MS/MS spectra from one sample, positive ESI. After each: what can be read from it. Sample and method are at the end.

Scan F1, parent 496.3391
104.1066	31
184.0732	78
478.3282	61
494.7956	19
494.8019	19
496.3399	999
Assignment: Tentative composition C24H51NO7P+. Elutes at 2.9 min.

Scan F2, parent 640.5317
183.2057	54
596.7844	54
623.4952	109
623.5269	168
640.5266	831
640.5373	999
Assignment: Likely inorganic or metal-containing ion. Elutes at 5.2 min.

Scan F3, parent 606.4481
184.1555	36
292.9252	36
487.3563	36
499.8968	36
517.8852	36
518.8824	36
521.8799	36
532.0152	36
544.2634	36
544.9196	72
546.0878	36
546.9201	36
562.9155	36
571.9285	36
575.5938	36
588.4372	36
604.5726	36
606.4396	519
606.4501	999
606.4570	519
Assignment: Tentative composition C32H65NO7P+. A better scan would help confirm this. Elutes at 6.0 min.

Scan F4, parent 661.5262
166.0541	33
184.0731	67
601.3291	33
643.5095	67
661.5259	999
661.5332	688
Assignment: Ion C36H74N2O6P+, likely [M+H]+ of C36H73N2O6P; structure open. Elutes at 6.8 min.
Fragment ions: m/z 184.0731 C5H15NO4P+; m/z 661.5259 C36H74N2O6P+ precursor; m/z 661.5332 C36H74N2O6P+ precursor

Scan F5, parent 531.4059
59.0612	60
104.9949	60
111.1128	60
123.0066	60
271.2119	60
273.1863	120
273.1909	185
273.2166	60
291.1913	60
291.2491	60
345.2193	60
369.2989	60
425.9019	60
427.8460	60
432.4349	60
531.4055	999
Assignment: [M+H]+ of C30H58O5S; a weak lead is Didodecyl 3,3'-sulphinylbispropionate, CCCCCCCCCCCCOC(=O)CC[S+]([O-])CCC(=O)OCCCCCCCCCCCC or something close to it. A better scan would help confirm this. Elutes at 7.3 min.
Ranked candidates for C30H58O5S [M+H]+: Didodecyl 3,3'-sulphinylbispropionate, CCCCCCCCCCCCOC(=O)CC[S+]([O-])CCC(=O)OCCCCCCCCCCCC, p=0.54; other, p=0.46
Fragment ions: m/z 273.1909 C15H29O2S+; m/z 369.2989 C22H41O4+ (loss of C8H18OS); m/z 531.4055 C30H59O5S+ precursor

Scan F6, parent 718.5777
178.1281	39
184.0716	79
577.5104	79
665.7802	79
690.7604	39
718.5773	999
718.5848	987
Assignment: Tentative composition C40H81NO7P+. Elutes at 11.6 min.
Fragment ions: m/z 184.0716 C5H15NO4P+; m/z 718.5773 C40H81NO7P+ precursor

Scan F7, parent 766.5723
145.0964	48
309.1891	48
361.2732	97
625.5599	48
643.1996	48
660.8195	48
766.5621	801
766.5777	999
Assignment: Tentative composition C44H81NO7P+. Elutes at 13.5 min.

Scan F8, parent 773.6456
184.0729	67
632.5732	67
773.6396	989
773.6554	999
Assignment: Likely the lipid SM 39:1;O2 (C44H89N2O6P, [M+H]+). Elutes at 13.5 min.
Fragment ions: m/z 184.0729 C5H15NO4P+; m/z 632.5732 C37H79NO4P+ (loss of C7H11NO2); m/z 773.6554 C44H90N2O6P+ precursor

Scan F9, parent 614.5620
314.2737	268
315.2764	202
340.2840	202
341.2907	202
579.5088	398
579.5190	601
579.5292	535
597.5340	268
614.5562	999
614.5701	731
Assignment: Likely inorganic or metal-containing ion. Elutes at 13.9 min.

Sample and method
Sample origin: Homo sapiens
Preparation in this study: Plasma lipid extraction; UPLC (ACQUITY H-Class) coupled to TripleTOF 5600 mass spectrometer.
This injection: material: plasma; clinical group: cervical intraepithelial neoplasia grade 1
Dataset: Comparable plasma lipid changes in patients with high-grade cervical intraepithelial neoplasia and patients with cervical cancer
